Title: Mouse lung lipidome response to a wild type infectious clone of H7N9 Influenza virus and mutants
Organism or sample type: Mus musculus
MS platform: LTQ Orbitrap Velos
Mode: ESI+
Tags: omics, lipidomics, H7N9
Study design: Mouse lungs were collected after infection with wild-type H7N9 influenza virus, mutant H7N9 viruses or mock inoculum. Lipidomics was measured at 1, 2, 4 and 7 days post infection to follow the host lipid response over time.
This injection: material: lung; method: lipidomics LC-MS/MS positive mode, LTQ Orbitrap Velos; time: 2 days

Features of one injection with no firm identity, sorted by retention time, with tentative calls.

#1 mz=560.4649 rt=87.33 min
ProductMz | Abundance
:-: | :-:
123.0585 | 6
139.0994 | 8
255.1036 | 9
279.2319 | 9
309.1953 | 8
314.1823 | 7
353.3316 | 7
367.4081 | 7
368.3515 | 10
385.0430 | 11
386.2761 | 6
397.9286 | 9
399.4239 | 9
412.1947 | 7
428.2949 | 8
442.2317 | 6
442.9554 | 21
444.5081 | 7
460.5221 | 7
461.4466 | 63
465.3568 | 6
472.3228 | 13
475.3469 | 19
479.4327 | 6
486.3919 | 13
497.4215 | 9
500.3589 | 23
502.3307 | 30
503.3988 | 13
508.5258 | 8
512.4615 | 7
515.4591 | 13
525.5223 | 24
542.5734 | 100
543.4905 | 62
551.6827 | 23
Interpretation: Tentative composition C35H62NO4+. A better scan would help confirm this. Much of the strong signal is not assigned to this ion.

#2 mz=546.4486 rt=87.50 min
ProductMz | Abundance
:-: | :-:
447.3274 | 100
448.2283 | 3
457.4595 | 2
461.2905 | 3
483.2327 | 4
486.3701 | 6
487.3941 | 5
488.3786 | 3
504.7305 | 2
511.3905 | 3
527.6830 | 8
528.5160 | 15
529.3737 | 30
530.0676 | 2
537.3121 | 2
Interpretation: Tentative composition C34H60NO4+. A better scan would help confirm this. Much of the strong signal is not assigned to this ion.

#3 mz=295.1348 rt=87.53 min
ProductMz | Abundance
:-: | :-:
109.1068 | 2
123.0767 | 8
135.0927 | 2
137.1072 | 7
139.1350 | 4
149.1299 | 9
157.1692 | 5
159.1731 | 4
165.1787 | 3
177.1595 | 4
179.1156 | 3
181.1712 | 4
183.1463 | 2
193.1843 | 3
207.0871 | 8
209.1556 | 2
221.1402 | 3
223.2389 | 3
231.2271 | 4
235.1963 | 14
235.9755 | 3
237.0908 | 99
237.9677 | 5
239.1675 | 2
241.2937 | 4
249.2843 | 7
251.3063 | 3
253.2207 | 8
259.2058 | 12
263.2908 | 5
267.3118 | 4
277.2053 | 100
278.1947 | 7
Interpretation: Likely siloxane background ion. A better scan would help confirm this.

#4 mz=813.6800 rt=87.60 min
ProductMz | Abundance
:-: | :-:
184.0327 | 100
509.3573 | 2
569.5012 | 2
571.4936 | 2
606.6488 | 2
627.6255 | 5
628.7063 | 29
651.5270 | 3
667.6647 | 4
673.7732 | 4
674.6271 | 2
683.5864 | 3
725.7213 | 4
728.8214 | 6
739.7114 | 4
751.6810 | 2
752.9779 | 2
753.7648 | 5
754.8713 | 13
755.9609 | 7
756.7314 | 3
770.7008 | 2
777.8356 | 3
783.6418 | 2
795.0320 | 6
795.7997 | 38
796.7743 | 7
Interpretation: Tentative composition C47H94N2O6P+. A better scan would help confirm this.

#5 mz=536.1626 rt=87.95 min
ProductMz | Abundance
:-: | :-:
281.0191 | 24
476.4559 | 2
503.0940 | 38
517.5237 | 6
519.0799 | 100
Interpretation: Likely siloxane background ion. A better scan would help confirm this.

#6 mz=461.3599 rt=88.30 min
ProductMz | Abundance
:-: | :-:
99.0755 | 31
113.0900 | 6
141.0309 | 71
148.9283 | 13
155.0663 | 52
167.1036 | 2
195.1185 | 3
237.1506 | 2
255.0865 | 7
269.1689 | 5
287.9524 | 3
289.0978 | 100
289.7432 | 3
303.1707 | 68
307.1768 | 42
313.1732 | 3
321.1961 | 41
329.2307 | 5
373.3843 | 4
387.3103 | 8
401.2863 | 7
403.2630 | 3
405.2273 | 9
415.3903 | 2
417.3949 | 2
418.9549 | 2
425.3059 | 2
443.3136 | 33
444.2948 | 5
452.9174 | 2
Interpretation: Composition C29H49O4+; not identified further. A better scan would help confirm this. Much of the strong signal is not assigned to this ion.

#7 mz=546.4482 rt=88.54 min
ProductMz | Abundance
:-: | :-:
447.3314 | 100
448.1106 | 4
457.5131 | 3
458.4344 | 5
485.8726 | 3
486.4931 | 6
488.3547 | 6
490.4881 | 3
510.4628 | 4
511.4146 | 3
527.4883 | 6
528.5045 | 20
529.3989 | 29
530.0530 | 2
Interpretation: Tentative composition C34H60NO4+. A better scan would help confirm this.
Fragment ions: 447.3314: C27H45NO4+•; 458.4344: C31H56NO+ loss of C3H4O3

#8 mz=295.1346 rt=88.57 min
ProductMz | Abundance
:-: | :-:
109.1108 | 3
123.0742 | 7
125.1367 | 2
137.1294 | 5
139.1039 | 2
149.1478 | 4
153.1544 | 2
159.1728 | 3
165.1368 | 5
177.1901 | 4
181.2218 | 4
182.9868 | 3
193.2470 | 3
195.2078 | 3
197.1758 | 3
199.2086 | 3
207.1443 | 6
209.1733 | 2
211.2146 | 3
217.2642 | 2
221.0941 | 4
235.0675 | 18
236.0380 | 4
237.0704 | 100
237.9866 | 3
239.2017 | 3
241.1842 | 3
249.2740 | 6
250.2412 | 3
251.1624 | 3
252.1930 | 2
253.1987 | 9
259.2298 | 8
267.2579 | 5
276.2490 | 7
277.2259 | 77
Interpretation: Likely siloxane background ion. A better scan would help confirm this.

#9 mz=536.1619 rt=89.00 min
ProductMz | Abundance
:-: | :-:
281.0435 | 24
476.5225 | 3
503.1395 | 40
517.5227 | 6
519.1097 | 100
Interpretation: Likely siloxane background ion. A better scan would help confirm this.

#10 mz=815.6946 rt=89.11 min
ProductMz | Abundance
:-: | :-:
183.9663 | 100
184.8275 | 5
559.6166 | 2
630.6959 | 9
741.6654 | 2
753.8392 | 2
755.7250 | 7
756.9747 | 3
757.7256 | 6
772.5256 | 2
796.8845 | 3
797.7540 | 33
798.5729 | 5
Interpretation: Tentative composition C47H96N2O6P+.

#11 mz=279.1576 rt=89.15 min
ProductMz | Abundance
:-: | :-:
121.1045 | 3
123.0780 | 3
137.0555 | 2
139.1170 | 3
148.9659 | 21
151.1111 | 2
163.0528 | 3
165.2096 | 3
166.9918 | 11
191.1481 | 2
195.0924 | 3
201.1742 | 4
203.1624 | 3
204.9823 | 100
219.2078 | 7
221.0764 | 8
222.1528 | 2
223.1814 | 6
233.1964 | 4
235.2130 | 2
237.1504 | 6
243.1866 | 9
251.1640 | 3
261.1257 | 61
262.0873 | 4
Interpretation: Composition C16H23O4+; not identified further. A better scan would help confirm this. Much of the strong signal is not assigned to this ion.

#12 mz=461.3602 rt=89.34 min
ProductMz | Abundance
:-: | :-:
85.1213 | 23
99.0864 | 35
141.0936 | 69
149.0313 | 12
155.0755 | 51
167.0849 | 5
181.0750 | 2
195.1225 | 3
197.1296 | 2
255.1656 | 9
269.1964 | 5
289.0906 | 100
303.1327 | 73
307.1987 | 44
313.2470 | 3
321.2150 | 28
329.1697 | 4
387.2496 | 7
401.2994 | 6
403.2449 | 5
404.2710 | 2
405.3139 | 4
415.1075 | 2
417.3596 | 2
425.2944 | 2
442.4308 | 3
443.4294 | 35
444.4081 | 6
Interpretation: Tentative composition C29H49O4+. A better scan would help confirm this. Much of the strong signal is not assigned to this ion.

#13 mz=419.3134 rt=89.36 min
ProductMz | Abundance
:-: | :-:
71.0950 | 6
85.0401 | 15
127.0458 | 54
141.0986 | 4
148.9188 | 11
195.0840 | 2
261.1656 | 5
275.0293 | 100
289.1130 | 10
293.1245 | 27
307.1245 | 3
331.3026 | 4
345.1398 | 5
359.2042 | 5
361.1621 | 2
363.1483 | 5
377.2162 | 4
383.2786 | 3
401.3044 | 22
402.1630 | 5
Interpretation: Tentative composition C26H43O4+. Much of the strong signal is not assigned to this ion.

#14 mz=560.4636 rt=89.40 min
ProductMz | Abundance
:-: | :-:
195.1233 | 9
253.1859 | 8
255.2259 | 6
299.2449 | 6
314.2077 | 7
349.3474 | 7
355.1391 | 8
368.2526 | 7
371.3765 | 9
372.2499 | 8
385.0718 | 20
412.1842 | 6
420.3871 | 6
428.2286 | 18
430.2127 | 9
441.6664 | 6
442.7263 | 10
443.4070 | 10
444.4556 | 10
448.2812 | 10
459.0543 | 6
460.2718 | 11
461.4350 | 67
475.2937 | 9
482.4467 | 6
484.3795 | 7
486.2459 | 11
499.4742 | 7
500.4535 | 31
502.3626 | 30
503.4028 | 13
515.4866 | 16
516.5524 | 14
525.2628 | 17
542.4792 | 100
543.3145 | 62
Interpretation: Tentative composition C35H62NO4+. A better scan would help confirm this. Much of the strong signal is not assigned to this ion.

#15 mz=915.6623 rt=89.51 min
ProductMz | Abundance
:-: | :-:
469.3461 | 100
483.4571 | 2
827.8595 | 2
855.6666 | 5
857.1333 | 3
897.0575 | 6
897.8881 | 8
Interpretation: Tentative composition C56H92NaO8+.
